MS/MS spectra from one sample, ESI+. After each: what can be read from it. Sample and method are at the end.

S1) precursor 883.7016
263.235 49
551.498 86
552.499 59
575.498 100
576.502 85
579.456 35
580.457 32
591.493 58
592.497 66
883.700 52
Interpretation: No confident match or formula. Retention 1158 s.

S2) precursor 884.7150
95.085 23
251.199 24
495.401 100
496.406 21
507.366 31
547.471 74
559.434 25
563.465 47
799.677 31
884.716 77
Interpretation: No confident match or formula. Retention 1162 s.

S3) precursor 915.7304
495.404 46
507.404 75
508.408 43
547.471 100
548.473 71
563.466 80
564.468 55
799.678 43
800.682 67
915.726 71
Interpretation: No confident match or formula. Retention 1163 s.

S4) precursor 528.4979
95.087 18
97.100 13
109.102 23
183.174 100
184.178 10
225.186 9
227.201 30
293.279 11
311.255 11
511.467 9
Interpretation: Ion formula probably C32H66NO4+. Confidence 0.55. Retention 1163 s.
Annotated peaks: 95.087 = C7H11+; 97.100 = C7H13+; 109.102 = C8H13+; 183.174 = C12H23O+; 225.186 = C14H25O2+; 227.201 = C14H27O2+; 511.467 = C32H63O4+ loss of NH3

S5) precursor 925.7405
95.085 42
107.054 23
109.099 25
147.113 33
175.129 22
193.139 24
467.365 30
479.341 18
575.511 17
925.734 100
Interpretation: Ion formula probably C54H101O11+. Another ion of the same compound would help confirm this. Retention 1163 s.

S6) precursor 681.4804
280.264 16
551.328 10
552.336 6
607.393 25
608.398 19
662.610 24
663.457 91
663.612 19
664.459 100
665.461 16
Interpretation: Tentatively Tris(2,4-di-tert-butylphenyl)phosphate, CC(C)(C)c1ccc(OP(=O)(Oc2ccc(C(C)(C)C)cc2C(C)(C)C)Oc2ccc(C(C)(C)C)cc2C(C)(C)C)c(C(C)(C)C)c1 (C42H63O4P, [M+NH4]+). What was isolated is the M+1 isotope of that ion. Confidence 0.58. Retention 1172 s.

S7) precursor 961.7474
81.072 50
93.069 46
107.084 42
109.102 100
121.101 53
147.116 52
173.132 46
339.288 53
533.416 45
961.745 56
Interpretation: Small ions: 109.102 C8H13+. Retention 1175 s.

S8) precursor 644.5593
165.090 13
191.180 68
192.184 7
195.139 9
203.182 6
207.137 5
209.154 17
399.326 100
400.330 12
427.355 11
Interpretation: Ion C41H74NO4+, likely [M+NH4]+ of C41H70O4; structure open. Confidence 0.82. Retention 1184 s.
Annotated peaks: 165.090 = C10H13O2+; 191.180 = C14H23+; 195.139 = C12H19O2+; 207.137 = C13H19O2+; 209.154 = C13H21O2+; 399.326 = C27H43O2+; 427.355 = C29H47O2+

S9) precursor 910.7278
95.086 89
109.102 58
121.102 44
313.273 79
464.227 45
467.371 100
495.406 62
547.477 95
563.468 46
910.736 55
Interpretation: Small ions: 109.102 C8H13+, 95.086 C7H11+. Retention 1185 s.

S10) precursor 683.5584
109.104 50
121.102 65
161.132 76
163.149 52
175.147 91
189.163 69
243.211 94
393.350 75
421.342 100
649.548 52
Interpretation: Candidate ion formulas, none certain: C44H75O5+, score 0.55. Top candidate: [M+H]+ of C44H74O5. Under C44H75O5+: assigned ions: 421.342 C30H45O+, 393.350 C29H45+, 243.211 C18H27+, 189.163 C14H21+, 175.147 C13H19+, 163.149 C12H19+, 161.132 C12H17+. Retention 1197 s.

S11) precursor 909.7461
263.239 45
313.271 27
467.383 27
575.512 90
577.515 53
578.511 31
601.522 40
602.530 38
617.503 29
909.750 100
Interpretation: Not annotated. Retention 1199 s.

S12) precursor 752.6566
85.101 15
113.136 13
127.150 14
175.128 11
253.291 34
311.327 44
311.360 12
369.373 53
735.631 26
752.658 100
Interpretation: Ion C42H90NO9+, likely [M+NH4]+ of C42H86O9; structure open. Confidence 0.81. Retention 1200 s.
Annotated peaks: 85.101 = C6H13+; 253.291 = C18H37+; 311.327 = C21H43O+; 369.373 = C24H49O2+; 735.631 = C42H87O9+ loss of NH3; 752.658 = C42H90NO9+ (precursor)

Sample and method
Sample origin: Euphorbia cyparissias
Mass spectrometer: Maxis II q-TOF
Preparation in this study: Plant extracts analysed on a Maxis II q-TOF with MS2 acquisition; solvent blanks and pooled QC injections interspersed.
Title: Various plant parts
